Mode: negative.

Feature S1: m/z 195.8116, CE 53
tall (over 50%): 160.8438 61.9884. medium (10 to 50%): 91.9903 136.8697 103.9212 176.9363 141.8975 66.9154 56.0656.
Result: Likely inorganic or metal-containing ion. Eluted at 27.5 min.

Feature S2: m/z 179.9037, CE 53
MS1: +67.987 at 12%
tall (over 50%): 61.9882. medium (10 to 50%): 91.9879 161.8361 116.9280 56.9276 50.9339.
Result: Likely inorganic or metal-containing ion. Eluted at 29.1 min.

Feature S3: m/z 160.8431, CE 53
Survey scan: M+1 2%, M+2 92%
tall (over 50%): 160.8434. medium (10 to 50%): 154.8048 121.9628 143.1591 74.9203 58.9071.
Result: Likely inorganic or metal-containing ion. Eluted at 30.3 min.

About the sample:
Instrument: Thermo Q Exactive Orbitrap
Preparation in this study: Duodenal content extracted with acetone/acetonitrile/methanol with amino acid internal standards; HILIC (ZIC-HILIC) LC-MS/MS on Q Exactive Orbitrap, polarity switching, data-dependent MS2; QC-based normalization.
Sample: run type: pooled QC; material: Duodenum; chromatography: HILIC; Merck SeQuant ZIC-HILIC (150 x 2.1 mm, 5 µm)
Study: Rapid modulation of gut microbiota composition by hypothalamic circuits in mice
